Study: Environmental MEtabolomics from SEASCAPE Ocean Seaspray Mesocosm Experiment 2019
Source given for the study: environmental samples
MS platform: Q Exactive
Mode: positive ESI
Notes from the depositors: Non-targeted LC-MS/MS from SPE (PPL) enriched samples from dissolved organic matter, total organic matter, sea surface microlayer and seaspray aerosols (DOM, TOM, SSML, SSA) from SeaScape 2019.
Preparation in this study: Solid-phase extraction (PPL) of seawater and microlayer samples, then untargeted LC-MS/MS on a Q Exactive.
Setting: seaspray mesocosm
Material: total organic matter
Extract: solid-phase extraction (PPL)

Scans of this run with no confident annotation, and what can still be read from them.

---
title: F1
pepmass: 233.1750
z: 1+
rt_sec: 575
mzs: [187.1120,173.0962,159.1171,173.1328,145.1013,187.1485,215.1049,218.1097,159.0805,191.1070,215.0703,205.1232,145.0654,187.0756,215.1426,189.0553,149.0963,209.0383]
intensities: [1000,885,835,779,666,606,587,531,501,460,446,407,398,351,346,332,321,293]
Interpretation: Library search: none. No confident formula.

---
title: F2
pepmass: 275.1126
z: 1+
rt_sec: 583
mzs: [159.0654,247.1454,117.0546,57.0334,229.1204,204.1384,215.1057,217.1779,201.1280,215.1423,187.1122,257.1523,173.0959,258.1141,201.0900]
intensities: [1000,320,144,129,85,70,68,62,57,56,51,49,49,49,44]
label: ["C7H11O4+ (loss of C5H8O3)",null,"C5H9O3+ (loss of C7H10O4)","C3H5O+",null,null,null,null,null,null,null,null,null,null,null]
Interpretation: Tentative composition C12H19O7+.
Structure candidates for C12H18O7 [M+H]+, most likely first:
- 9% 2,3-diacetyloxypropyl 4-oxopentanoate, CC(=O)CCC(=O)OCC(COC(C)=O)OC(C)=O
- 8% CC(=O)CCC(=O)OC(COC(C)=O)COC(C)=O (in silico)
- 83% other

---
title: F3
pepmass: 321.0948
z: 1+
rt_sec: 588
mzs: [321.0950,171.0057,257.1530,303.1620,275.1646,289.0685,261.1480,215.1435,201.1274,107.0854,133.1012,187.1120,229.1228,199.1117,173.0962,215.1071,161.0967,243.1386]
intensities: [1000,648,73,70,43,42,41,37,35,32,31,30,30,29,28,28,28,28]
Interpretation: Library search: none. Ranked ion formulas (unconfirmed): C14H18NaO7+, score 0.11.

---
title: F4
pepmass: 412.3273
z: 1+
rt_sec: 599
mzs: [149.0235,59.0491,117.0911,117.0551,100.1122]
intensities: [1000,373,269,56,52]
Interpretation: Likely formula C20H42O7 ([M+NH4]+, ion C20H46NO7+).

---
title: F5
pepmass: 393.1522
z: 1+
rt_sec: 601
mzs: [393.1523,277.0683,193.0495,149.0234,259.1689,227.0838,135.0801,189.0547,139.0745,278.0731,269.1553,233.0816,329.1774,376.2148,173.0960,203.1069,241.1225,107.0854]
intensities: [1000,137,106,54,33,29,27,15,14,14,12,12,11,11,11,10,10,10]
label: ["C18H26NaO8+ precursor","C12H14NaO6+ (loss of C6H12O2)","C10H9O4+","C8H5O3+",null,null,"C9H11O+","C11H9O3+","C8H11O2+",null,null,"C13H13O4+ (loss of C5H13NaO4)",null,null,"C12H13O+","C13H15O2+ (loss of C5H11NaO6)","C16H17O2+ (loss of C2H9NaO6)","C8H11+"]
Interpretation: Likely formula C18H26O8 ([M+Na]+, ion C18H26NaO8+). Class: Benzene and substituted derivatives. A better scan would help confirm this.

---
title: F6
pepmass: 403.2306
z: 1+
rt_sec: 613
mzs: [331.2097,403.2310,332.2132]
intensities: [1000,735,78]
label: ["C15H32NaO6+ (loss of C3H4O2)","C18H36NaO8+ precursor",null]
Interpretation: Likely formula C18H36O8 ([M+Na]+, ion C18H36NaO8+).
Structure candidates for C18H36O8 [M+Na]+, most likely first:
- 30% CC(O)COC(C)COC(C)COC(C)COC(C)COCCC(=O)O
- 12% CCC(C)COCCOCCOCCOCCOCCOCCC(=O)O
- 3% CC(O)COC(C)COC(C)COC(C)COC(C)COC(C)C(=O)O (in silico)
- 55% other

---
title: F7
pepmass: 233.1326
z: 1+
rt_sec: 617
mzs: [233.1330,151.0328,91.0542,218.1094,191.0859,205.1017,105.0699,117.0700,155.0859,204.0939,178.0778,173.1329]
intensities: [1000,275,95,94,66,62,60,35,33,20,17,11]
label: ["C18H17+ precursor",null,"C7H7+ (loss of C11H10)","C17H14+•","C15H11+ (loss of C3H6)","C16H13+ (loss of C2H4)","C8H9+ (loss of C10H8)","C9H9+ (loss of C9H8)","C12H11+ (loss of C6H6)",null,null,null]
Interpretation: Tentative composition C18H17+.

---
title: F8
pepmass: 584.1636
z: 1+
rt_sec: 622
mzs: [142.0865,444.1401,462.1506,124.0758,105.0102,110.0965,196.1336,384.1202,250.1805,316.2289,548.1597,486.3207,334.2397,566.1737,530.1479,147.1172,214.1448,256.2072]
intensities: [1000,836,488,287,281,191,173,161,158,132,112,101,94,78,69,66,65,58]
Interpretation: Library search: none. No confident formula. By mass alone: 147.1172 C11H15+, 142.0865 C7H12NO2+, 124.0758 C7H10NO+, 110.0965 C7H12N+.

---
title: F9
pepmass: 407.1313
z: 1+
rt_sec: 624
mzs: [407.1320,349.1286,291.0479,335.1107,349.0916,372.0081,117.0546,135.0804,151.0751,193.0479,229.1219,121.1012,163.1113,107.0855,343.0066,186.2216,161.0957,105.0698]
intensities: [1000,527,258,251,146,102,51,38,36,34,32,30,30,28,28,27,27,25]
label: ["C18H24NaO9+ precursor","C18H21O7+ (loss of H3NaO2)","C12H12NaO7+ (loss of C6H12O2)","C15H20NaO7+ (loss of C3H4O2)",null,null,"C5H9O3+","C9H11O+","C9H11O2+","C8H10NaO4+","C15H17O2+ (loss of C3H7NaO7)","C9H13+","C11H15O+","C8H11+",null,null,"C11H13O+","C8H9+"]
Interpretation: Tentative composition C18H24NaO9+. A better scan would help confirm this.

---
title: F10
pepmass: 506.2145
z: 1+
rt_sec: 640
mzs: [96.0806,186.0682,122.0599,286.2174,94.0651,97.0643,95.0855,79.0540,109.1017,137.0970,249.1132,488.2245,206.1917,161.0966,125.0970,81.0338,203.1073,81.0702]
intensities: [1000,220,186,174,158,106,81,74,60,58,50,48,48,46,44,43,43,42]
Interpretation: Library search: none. No confident formula. By mass alone: 122.0599 C7H8NO+, 109.1017 C8H13+, 96.0806 C6H10N+, 95.0855 C7H11+, 94.0651 C6H8N+, 79.0540 C6H7+.

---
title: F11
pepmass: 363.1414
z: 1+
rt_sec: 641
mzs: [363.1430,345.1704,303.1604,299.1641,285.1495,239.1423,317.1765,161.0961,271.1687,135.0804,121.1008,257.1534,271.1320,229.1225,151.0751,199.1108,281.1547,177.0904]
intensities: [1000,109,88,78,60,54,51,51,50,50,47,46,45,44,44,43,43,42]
label: ["C17H24NaO7+ precursor",null,null,null,null,null,null,"C11H13O+",null,"C9H11O+","C9H13+",null,"C17H19O3+ (loss of H5NaO4)","C15H17O2+ (loss of C2H7NaO5)","C9H11O2+","C14H15O+ (loss of C3H9NaO6)",null,"C11H13O2+ (loss of C6H11NaO5)"]
Interpretation: Likely formula C17H24O7 ([M+Na]+, ion C17H24NaO7+). Class: Benzene and substituted derivatives. Another ion of the same compound would help confirm this.

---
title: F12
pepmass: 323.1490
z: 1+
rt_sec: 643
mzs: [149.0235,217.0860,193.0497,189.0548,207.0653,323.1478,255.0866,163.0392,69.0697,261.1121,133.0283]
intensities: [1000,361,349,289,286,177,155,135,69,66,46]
label: ["C8H5O3+ (loss of C9H18O3)","C13H13O3+ (loss of C4H10O3)","C10H9O4+ (loss of C7H14O2)","C11H9O3+ (loss of C6H14O3)","C11H11O4+ (loss of C6H12O2)","C17H23O6+ precursor","C12H15O6+ (loss of C5H8)","C9H7O3+ (loss of C8H16O3)","C5H9+","C15H17O4+ (loss of C2H6O2)","C8H5O2+ (loss of C9H18O4)"]
Interpretation: Likely formula C17H22O6 ([M+H]+, ion C17H23O6+). Class: Benzene and substituted derivatives.

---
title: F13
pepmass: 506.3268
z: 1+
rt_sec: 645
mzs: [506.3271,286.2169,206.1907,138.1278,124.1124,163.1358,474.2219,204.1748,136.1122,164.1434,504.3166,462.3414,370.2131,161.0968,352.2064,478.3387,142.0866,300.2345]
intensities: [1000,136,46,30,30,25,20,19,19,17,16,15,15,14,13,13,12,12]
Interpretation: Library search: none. Ranked ion formulas (unconfirmed): C32H44NO4+, score 0.49. By mass alone: 164.1434 C11H18N+, 142.0866 C7H12NO2+, 138.1278 C9H16N+, 136.1122 C9H14N+, 124.1124 C8H14N+.

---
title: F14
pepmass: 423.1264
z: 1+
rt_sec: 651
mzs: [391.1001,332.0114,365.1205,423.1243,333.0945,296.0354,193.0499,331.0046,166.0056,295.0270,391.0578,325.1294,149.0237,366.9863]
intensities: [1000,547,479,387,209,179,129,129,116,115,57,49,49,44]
label: ["C17H20NaO9+ (loss of CH4O)",null,"C16H22NaO8+ (loss of C2H2O2)","C18H24NaO10+ precursor","C15H18NaO7+ (loss of C3H6O3)",null,"C10H9O4+",null,null,null,null,"C16H21O7+ (loss of C2H3NaO3)","C8H5O3+",null]
Interpretation: Likely formula C18H24O10 ([M+Na]+, ion C18H24NaO10+).

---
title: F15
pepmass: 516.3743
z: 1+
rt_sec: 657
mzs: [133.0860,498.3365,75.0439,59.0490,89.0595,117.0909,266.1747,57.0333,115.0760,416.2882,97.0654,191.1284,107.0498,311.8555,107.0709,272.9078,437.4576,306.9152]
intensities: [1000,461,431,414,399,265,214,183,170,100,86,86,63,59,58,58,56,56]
label: ["C6H13O3+",null,"C3H7O2+","C3H7O+","C4H9O2+","C6H13O2+","C15H24NO3+","C3H5O+","C6H11O2+",null,"C6H9O+","C9H19O4+","C7H7O+",null,"C4H11O3+",null,null,null]
Interpretation: Tentative composition C24H54NO10+.

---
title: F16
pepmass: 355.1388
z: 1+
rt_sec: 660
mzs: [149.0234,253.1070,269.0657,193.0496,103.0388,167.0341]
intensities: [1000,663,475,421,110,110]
label: ["C8H5O3+","C13H17O5+ (loss of C4H6O3)","C12H13O7+ (loss of C5H10O)","C10H9O4+ (loss of C7H14O4)","C4H7O3+","C8H7O4+ (loss of C9H16O4)"]
Interpretation: Likely formula C17H22O8 ([M+H]+, ion C17H23O8+). Class: Benzene and substituted derivatives.

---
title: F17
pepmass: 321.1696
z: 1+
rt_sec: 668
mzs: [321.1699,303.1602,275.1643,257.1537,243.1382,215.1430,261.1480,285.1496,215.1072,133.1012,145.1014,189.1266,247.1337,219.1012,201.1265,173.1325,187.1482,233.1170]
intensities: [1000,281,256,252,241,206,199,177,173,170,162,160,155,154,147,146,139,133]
label: ["C18H25O5+ precursor",null,"C17H23O3+ (loss of CH2O2)","C17H21O2+ (loss of CH2O2 + H2O)","C16H19O2+ (loss of C2H6O3)","C15H19O+ (loss of C3H6O4)","C16H21O3+ (loss of C2H4O2)","C18H21O3+ (loss of 2 H2O)","C14H15O2+ (loss of C4H10O3)","C10H13+ (loss of C8H12O5)","C11H13+ (loss of C7H12O5)","C13H17O+ (loss of C5H8O4)","C15H19O3+ (loss of C3H6O2)","C13H15O3+ (loss of C5H10O2)","C14H17O+ (loss of C4H8O4)","C13H17+ (loss of C5H8O5)","C14H19+ (loss of C4H6O5)","C14H17O3+ (loss of C4H8O2)"]
Interpretation: Likely formula C18H24O5 ([M+H]+, ion C18H25O5+).

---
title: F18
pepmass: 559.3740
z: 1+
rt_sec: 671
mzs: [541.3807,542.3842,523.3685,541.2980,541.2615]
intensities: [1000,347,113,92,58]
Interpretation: Tentative composition C32H51N2O6+. A better scan would help confirm this.

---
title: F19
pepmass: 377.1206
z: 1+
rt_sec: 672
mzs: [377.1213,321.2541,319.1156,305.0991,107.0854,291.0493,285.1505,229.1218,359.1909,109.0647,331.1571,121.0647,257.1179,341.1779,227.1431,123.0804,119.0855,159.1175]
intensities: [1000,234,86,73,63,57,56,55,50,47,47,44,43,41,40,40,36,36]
label: ["C17H22NaO8+ precursor",null,"C15H20NaO6+ (loss of C2H2O2)","C14H18NaO6+ (loss of C3H4O2)","C8H11+",null,null,"C15H17O2+ (loss of C2H5NaO6)",null,"C7H9O+",null,"C8H9O+","C16H17O3+ (loss of CH5NaO5)",null,null,"C8H11O+","C9H11+","C12H15+"]
Interpretation: Composition C17H22NaO8+; not identified further. A better scan would help confirm this.
Structure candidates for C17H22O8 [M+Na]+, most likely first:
- 12% Fusarenon X, CC(=O)OC1C(O)C2OC3C=C(C)C(=O)C(O)C3(CO)C1(C)C21CO1
- 4% CC(=O)OCC12C(C=C(C)C(=O)C1O)OC1C(O)C(O)C2(C)C12CO2
- 84% other

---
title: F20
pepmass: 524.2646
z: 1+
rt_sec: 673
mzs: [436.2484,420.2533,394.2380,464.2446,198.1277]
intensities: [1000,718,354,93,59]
label: ["C27H34NO4+ (loss of C3H4O3)","C27H34NO3+ (loss of C3H4O4)","C25H32NO3+ (loss of C5H6O4)","C28H34NO5+ (loss of C2H4O2)","C14H16N+"]
Interpretation: Tentative composition C30H38NO7+.

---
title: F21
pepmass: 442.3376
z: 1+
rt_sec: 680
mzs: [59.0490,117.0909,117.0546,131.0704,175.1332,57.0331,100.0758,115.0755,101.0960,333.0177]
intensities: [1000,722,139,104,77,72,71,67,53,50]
label: ["C3H7O+","C6H13O2+","C5H9O3+","C6H11O3+","C9H19O3+","C3H5O+",null,"C6H11O2+","C6H13O+",null]
Interpretation: Likely PPG (7), CC(O)COC(C)COC(C)COC(C)COC(C)COC(C)COC(C)CO (C21H44O8, [M+NH4]+). Class: Organooxygen compounds.
Structure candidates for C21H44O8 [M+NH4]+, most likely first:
- 84% PPG (7), CC(O)COC(C)COC(C)COC(C)COC(C)COC(C)COC(C)CO
- 3% CC(O)COCC(C)OCC(C)OCC(C)OCC(C)OCC(C)OCC(C)O
- 13% other

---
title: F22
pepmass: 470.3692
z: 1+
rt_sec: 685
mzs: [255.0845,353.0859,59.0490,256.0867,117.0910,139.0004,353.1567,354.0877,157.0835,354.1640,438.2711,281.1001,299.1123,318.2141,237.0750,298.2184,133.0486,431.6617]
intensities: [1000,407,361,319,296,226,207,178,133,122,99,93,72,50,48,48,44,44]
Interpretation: Composition C23H52NO8+; not identified further. A better scan would help confirm this.

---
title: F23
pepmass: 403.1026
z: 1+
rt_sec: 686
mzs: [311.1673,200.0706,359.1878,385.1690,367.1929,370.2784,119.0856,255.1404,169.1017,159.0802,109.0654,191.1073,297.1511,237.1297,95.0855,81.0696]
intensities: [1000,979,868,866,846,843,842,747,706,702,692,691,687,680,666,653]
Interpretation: Tentative composition C20H19O9+. A better scan would help confirm this.

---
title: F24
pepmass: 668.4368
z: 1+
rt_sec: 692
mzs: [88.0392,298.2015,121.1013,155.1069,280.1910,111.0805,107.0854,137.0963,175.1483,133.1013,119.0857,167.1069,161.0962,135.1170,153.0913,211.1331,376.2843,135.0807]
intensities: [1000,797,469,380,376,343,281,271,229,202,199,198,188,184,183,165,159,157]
label: ["C3H6NO2+","C16H28NO4+","C9H13+","C9H15O2+","C16H26NO3+","C7H11O+","C8H11+","C9H13O+","C13H19+","C10H13+","C9H11+","C10H15O2+","C11H13O+","C10H15+","C9H13O2+","C12H19O3+","C23H38NO3+","C9H11O+"]
Interpretation: Tentative composition C36H62NO10+.

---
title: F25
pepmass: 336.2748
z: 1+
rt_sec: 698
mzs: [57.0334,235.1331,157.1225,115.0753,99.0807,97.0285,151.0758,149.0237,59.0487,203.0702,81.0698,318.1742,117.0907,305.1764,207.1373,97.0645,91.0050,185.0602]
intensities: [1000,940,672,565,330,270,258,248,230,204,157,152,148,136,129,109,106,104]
label: ["C3H5O+",null,"C9H17O2+ (loss of C8H21NO3)","C6H11O2+","C6H11O+","C5H5O2+","C9H11O2+ (loss of C8H27NO3)",null,"C3H7O+",null,"C6H9+",null,"C6H13O2+",null,null,"C6H9O+",null,null]
Interpretation: Likely formula C17H34O5 ([M+NH4]+, ion C17H38NO5+).
